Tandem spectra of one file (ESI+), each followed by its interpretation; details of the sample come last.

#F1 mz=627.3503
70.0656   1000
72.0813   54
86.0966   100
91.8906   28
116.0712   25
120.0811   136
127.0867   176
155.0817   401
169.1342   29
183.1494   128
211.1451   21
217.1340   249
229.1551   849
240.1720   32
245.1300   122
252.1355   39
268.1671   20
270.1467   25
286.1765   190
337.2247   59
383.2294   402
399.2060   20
[M+H]+ of C32H46N6O7; probably Isoleucine, L-prolyl-phenylalanyl-prolylglycyl-prolyl-, CCC(C)C(NC(=O)C1CCCN1C(=O)CNC(=O)C1CCCN1C(=O)C(Cc1ccccc1)NC(=O)C1CCCN1)C(=O)O or a near isomer. Estimated probability 0.74. Elutes at 5.9 min.
Fragment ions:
- 70.0656: C4H8N+
- 72.0813: C4H10N+
- 86.0966: C5H12N+
- 120.0811: C8H10N+
- 127.0867: C6H11N2O+
- 155.0817: C7H11N2O2+
- 183.1494: C10H19N2O+
- 217.1340: C13H17N2O+
- 229.1551: C11H21N2O3+
- 286.1765: C13H24N3O4+
- 337.2247: C17H29N4O3+
- 383.2294: C18H31N4O5+
Candidates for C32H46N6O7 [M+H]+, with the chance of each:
- Isoleucine, L-prolyl-phenylalanyl-prolylglycyl-prolyl-, CCC(C)C(NC(=O)C1CCCN1C(=O)CNC(=O)C1CCCN1C(=O)C(Cc1ccccc1)NC(=O)C1CCCN1)C(=O)O, p=74%
- none of these, p=26%

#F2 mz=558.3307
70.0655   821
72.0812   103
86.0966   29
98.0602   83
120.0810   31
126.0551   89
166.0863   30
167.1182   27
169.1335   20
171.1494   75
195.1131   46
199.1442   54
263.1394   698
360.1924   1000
[M+H]+ of C29H43N5O6; probably CC(C)C(N)C(=O)NC(C(=O)N1CCCC1C(=O)N1CCCC1C(=O)NC(Cc1ccccc1)C(=O)O)C(C)C or a near isomer. Class: Polypeptides. Estimated probability 0.77. Elutes at 6.0 min.
Fragment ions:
- 70.0655: C4H8N+
- 72.0812: C4H10N+
- 98.0602: C5H8NO+
- 126.0551: C6H8NO2+
- 171.1494: C9H19N2O+
- 195.1131: C10H15N2O2+
- 199.1442: C10H19N2O2+
- 263.1394: C14H19N2O3+
- 360.1924: C19H26N3O4+
Candidates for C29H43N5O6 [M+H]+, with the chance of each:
- CC(C)C(N)C(=O)NC(C(=O)N1CCCC1C(=O)N1CCCC1C(=O)NC(Cc1ccccc1)C(=O)O)C(C)C, p=77%
- none of these, p=23%

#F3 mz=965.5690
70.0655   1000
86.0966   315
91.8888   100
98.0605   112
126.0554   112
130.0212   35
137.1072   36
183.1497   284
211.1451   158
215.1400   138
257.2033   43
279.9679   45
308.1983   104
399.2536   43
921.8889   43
Ion formula probably C45H77N10O13+. Estimated probability 0.61. Elutes at 6.0 min.
Fragment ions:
- 70.0655: C4H8N+
- 86.0966: C5H12N+
- 98.0605: C5H8NO+
- 126.0554: C6H8NO2+
- 183.1497: C10H19N2O+
- 211.1451: C11H19N2O2+
- 215.1400: C10H19N2O3+
- 308.1983: C16H26N3O3+
Candidates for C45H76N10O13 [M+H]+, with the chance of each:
- CCC(C)C(N)C(=O)N1CCCC1C(=O)N1CCCC1C(=O)NC(CC(C)C)C(=O)NC(C(=O)NC(CCC(N)=O)C(=O)NC(C(=O)N1CCCC1C(=O)NC(C(=O)O)C(C)C)C(C)O)C(C)O, p=12%
- none of these, p=88%

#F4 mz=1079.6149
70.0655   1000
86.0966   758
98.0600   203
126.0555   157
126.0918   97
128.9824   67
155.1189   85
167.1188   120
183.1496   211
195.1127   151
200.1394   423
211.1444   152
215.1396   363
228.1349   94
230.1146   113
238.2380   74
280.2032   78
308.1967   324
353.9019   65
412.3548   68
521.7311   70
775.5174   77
[M+H]+ of C49H82N12O15; a weak lead is CCC(C)C(NC(=O)C(N)CC(N)=O)C(=O)N1CCCC1C(=O)N1CCCC1C(=O)NC(CC(C)C)C(=O)NC(C(=O)NC(CCC(N)=O)C(=O)NC(C(=O)N1CCCC1C(=O)NC(C(=O)O)C(C)C)C(C)O)C(C)O or something close to it. Estimated probability 0.52. Elutes at 6.0 min.
Fragment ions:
- 70.0655: C4H8N+
- 86.0966: C5H12N+
- 98.0600: C5H8NO+
- 126.0555: C6H8NO2+
- 126.0918: C7H12NO+
- 128.9824: C4HO5+
- 155.1189: C8H15N2O+
- 167.1188: C9H15N2O+
- 183.1496: C10H19N2O+
- 195.1127: C10H15N2O2+
- 200.1394: C9H18N3O2+
- 211.1444: C11H19N2O2+
- 215.1396: C10H19N2O3+
- 228.1349: C10H18N3O3+
- 280.2032: C15H26N3O2+
- 308.1967: C16H26N3O3+
- 412.3548: C23H46N3O3+
Candidates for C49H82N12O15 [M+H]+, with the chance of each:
- CCC(C)C(NC(=O)C(N)CC(N)=O)C(=O)N1CCCC1C(=O)N1CCCC1C(=O)NC(CC(C)C)C(=O)NC(C(=O)NC(CCC(N)=O)C(=O)NC(C(=O)N1CCCC1C(=O)NC(C(=O)O)C(C)C)C(C)O)C(C)O, p=25%
- none of these, p=75%

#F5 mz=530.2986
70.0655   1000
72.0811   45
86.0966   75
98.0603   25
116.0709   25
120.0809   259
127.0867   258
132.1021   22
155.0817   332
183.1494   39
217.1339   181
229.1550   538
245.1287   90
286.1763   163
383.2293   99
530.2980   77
[M+H]+ of C27H39N5O6; a weak lead is CCC(C)C(NC(=O)C1CCCN1C(=O)CNC(=O)C1CCCN1C(=O)C(N)Cc1ccccc1)C(=O)O or something close to it. Class: Polypeptides. Estimated probability 0.53. Elutes at 6.0 min.
Fragment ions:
- 70.0655: C4H8N+
- 72.0811: C4H10N+
- 86.0966: C5H12N+
- 120.0809: C8H10N+
- 127.0867: C6H11N2O+
- 155.0817: C7H11N2O2+
- 217.1339: C13H17N2O+
- 229.1550: C11H21N2O3+
- 245.1287: C14H17N2O2+
- 286.1763: C13H24N3O4+
- 383.2293: C18H31N4O5+
- 530.2980: C27H40N5O6+ precursor
Candidates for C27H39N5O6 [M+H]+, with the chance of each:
- CCC(C)C(NC(=O)C1CCCN1C(=O)CNC(=O)C1CCCN1C(=O)C(N)Cc1ccccc1)C(=O)O, p=40%
- CC(C)CC(NC(=O)C1CCCN1C(=O)CNC(=O)C1CCCN1C(=O)C(N)Cc1ccccc1)C(=O)O (in silico), p=4%
- none of these, p=56%

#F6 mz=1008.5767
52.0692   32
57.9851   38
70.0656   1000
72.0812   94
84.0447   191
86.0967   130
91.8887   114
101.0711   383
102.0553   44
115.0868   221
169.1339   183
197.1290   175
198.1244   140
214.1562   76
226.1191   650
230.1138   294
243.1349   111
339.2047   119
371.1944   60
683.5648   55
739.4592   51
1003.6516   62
C46H78N11O14+; most likely C46H77N11O14 as [M+H]+. No structure assigned. Estimated probability 0.88. Elutes at 6.0 min.
Fragment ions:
- 70.0656: C4H8N+
- 72.0812: C4H10N+
- 84.0447: C4H6NO+
- 86.0967: C5H12N+
- 101.0711: C4H9N2O+
- 102.0553: C4H8NO2+
- 115.0868: C5H11N2O+
- 169.1339: C9H17N2O+
- 197.1290: C10H17N2O2+
- 198.1244: C9H16N3O2+
- 214.1562: C10H20N3O2+
- 226.1191: C10H16N3O3+
- 230.1138: C9H16N3O4+
Candidates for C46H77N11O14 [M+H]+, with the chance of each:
- CCC(C)C(NC(=O)C(CCC(=O)O)NC(=O)C(CC(C)C)NC(=O)C(CCC(N)=O)NC(=O)C1CCCN1C(=O)C(N)C(C)C)C(=O)NC(C(=O)N1CCCC1C(=O)NC(CC(N)=O)C(=O)O)C(C)C, p=27%
- none of these, p=73%

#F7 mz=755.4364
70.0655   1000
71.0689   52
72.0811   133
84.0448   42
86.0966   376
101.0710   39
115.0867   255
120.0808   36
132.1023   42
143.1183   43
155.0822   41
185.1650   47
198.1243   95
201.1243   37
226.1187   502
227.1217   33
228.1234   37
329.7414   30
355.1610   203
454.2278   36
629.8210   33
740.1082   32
Low-mass fragments fit 115.0867 C5H11N2O+, 86.0966 C5H12N+, 72.0811 C4H10N+, 70.0655 C4H8N+. Possible markers: 86.0966 (leucine or isoleucine immonium), 70.0655 (proline immonium). No formula scored well. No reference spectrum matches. Elutes at 6.1 min.

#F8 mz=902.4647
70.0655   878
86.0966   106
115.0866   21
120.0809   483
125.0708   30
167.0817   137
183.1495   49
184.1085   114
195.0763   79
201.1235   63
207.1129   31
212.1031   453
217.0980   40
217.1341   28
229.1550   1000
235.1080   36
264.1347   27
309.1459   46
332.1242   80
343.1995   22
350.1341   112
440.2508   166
[M+H]+ of C42H63N9O13; a weak lead is CCC(C)C(NC(=O)C1CCCN1C(=O)C(CC(N)=O)NC(=O)C1CCCN1C(=O)C(NC(=O)C(CC(=O)O)NC(=O)C(CO)NC(=O)C(N)Cc1ccccc1)C(C)CC)C(=O)O or something close to it. Class: Peptidomimetics. Estimated probability 0.51. Elutes at 6.1 min.
Fragment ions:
- 70.0655: C4H8N+
- 86.0966: C5H12N+
- 120.0809: C8H10N+
- 167.0817: C8H11N2O2+
- 183.1495: C10H19N2O+
- 184.1085: C8H14N3O2+
- 195.0763: C9H11N2O3+
- 201.1235: C9H17N2O3+
- 212.1031: C9H14N3O3+
- 217.0980: C12H13N2O2+
- 229.1550: C11H21N2O3+
- 332.1242: C16H18N3O5+
Candidates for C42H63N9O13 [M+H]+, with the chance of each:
- CCC(C)C(NC(=O)C1CCCN1C(=O)C(CC(N)=O)NC(=O)C1CCCN1C(=O)C(NC(=O)C(CC(=O)O)NC(=O)C(CO)NC(=O)C(N)Cc1ccccc1)C(C)CC)C(=O)O, p=28%
- CCC(C)C(NC(=O)C(CC(=O)O)NC(=O)C(CO)NC(=O)C(N)Cc1ccccc1)C(=O)N1CCCC1C(=O)NC(CC(N)=O)C(=O)N1CCCC1C(=O)NC(CC(C)C)C(=O)O (in silico), p=3%
- none of these, p=69%

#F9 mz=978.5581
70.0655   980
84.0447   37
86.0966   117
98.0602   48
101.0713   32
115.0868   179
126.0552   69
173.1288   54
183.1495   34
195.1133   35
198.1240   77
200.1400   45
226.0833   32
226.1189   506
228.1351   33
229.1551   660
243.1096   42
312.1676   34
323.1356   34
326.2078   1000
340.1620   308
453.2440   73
Ion formula probably C45H76N11O13+. Estimated probability 0.59. Elutes at 6.2 min.
Fragment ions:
- 70.0655: C4H8N+
- 86.0966: C5H12N+
- 98.0602: C5H8NO+
- 115.0868: C5H11N2O+
- 126.0552: C6H8NO2+
- 173.1288: C8H17N2O2+
- 198.1240: C9H16N3O2+
- 200.1400: C9H18N3O2+
- 226.1189: C10H16N3O3+
- 229.1551: C11H21N2O3+

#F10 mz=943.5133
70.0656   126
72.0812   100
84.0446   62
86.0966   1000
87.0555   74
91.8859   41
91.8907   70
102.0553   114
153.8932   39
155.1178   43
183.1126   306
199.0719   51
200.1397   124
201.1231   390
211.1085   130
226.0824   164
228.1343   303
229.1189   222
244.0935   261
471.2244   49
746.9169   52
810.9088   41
Ion formula probably C41H71N10O15+. Estimated probability 0.75. Elutes at 6.2 min.
Fragment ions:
- 70.0656: C4H8N+
- 72.0812: C4H10N+
- 84.0446: C4H6NO+
- 86.0966: C5H12N+
- 87.0555: C3H7N2O+
- 102.0553: C4H8NO2+
- 155.1178: C8H15N2O+
- 183.1126: C9H15N2O2+
- 199.0719: C8H11N2O4+
- 200.1397: C9H18N3O2+
- 201.1231: C9H17N2O3+
- 211.1085: C10H15N2O3+
- 226.0824: C9H12N3O4+
- 228.1343: C10H18N3O3+
- 229.1189: C10H17N2O4+

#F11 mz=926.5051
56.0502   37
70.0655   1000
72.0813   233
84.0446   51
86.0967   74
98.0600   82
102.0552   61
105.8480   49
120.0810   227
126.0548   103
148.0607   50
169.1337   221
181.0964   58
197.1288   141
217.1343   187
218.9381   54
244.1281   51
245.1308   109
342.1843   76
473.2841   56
[M+H]+ of C45H67N9O12; a weak lead is CCC(C)C(NC(=O)C(Cc1ccccc1)NC(=O)C1CCCN1C(=O)C1CCCN1C(=O)C(N)C(C)C)C(=O)NC(CCC(N)=O)C(=O)N1CCCC1C(=O)NC(CCC(=O)O)C(=O)O or something close to it. Estimated probability 0.52. Elutes at 6.2 min.
Fragment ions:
- 70.0655: C4H8N+
- 72.0813: C4H10N+
- 84.0446: C4H6NO+
- 86.0967: C5H12N+
- 98.0600: C5H8NO+
- 102.0552: C4H8NO2+
- 120.0810: C8H10N+
- 126.0548: C6H8NO2+
- 148.0607: C5H10NO4+
- 169.1337: C9H17N2O+
- 197.1288: C10H17N2O2+
- 217.1343: C13H17N2O+
Candidates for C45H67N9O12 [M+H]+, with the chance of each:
- CCC(C)C(NC(=O)C(Cc1ccccc1)NC(=O)C1CCCN1C(=O)C1CCCN1C(=O)C(N)C(C)C)C(=O)NC(CCC(N)=O)C(=O)N1CCCC1C(=O)NC(CCC(=O)O)C(=O)O, p=15%
- CC(C)CC(NC(=O)C(Cc1ccccc1)NC(=O)C1CCCN1C(=O)C1CCCN1C(=O)C(N)C(C)C)C(=O)NC(CCC(N)=O)C(=O)N1CCCC1C(=O)NC(CCC(=O)O)C(=O)O (in silico), p=4%
- none of these, p=81%

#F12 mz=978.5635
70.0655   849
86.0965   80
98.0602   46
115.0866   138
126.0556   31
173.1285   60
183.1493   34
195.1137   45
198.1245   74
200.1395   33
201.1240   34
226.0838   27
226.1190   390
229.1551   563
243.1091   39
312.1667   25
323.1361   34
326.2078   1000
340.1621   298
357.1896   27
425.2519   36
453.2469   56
Ion formula probably C45H76N11O13+. Estimated probability 0.59. Elutes at 6.3 min.
Fragment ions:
- 70.0655: C4H8N+
- 86.0965: C5H12N+
- 98.0602: C5H8NO+
- 115.0866: C5H11N2O+
- 173.1285: C8H17N2O2+
- 195.1137: C10H15N2O2+
- 198.1245: C9H16N3O2+
- 226.1190: C10H16N3O3+
- 229.1551: C11H21N2O3+

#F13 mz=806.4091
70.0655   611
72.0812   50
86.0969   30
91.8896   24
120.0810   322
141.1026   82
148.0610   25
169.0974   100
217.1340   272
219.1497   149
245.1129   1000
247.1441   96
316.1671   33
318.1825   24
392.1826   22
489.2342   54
[M+H]+ of C41H55N7O10; probably CC(NC(=O)C(NC(=O)C(N)Cc1ccccc1)C(C)C)C(=O)N1CCCC1C(=O)NC(Cc1ccccc1)C(=O)N1CCCC1C(=O)NC(CCC(=O)O)C(=O)O or a near isomer. Class: Carboxylic acids and derivatives. Estimated probability 0.74. Elutes at 6.3 min.
Fragment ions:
- 70.0655: C4H8N+
- 72.0812: C4H10N+
- 120.0810: C8H10N+
- 141.1026: C7H13N2O+
- 169.0974: C8H13N2O2+
- 217.1340: C13H17N2O+
- 219.1497: C13H19N2O+
- 245.1129: C10H17N2O5+
- 247.1441: C14H19N2O2+
- 489.2342: C24H33N4O7+
Candidates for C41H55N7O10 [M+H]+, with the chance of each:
- CC(NC(=O)C(NC(=O)C(N)Cc1ccccc1)C(C)C)C(=O)N1CCCC1C(=O)NC(Cc1ccccc1)C(=O)N1CCCC1C(=O)NC(CCC(=O)O)C(=O)O, p=74%
- none of these, p=26%

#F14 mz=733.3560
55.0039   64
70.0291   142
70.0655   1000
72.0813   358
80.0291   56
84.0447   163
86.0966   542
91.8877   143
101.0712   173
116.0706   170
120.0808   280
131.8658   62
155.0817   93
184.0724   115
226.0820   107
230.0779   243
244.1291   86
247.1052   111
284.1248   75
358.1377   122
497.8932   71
C33H49N8O11+; most likely C33H48N8O11 as [M+H]+. No structure assigned. Class: Polypeptides. This scan alone may not settle the call. Estimated probability 0.87. Elutes at 6.3 min.
Fragment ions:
- 70.0291: C3H4NO+
- 70.0655: C4H8N+
- 72.0813: C4H10N+
- 84.0447: C4H6NO+
- 86.0966: C5H12N+
- 101.0712: C4H9N2O+
- 116.0706: C5H10NO2+
- 120.0808: C8H10N+
- 155.0817: C7H11N2O2+
- 184.0724: C7H10N3O3+
- 226.0820: C9H12N3O4+
- 244.1291: C10H18N3O4+
- 247.1052: C9H11N8O+

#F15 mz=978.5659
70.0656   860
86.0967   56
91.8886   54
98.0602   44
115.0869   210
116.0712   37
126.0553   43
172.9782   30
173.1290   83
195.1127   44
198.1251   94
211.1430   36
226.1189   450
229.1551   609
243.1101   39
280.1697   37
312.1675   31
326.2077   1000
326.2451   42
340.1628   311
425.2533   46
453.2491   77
Ion formula probably C45H76N11O13+. Estimated probability 0.59. Elutes at 6.4 min.
Fragment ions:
- 70.0656: C4H8N+
- 86.0967: C5H12N+
- 98.0602: C5H8NO+
- 115.0869: C5H11N2O+
- 126.0553: C6H8NO2+
- 173.1290: C8H17N2O2+
- 195.1127: C10H15N2O2+
- 226.1189: C10H16N3O3+
- 229.1551: C11H21N2O3+
- 326.2077: C16H28N3O4+
- 326.2451: C17H32N3O3+

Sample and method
Organism: Bacteroides thetaiotaomicron
Acquired on: Q Exactive
Extract: C18 SPE, methanol-water (1:1)
Treatment: Cheese extract
Medium: PSB
Time: 0 h
Strain: VPI-5482
Method: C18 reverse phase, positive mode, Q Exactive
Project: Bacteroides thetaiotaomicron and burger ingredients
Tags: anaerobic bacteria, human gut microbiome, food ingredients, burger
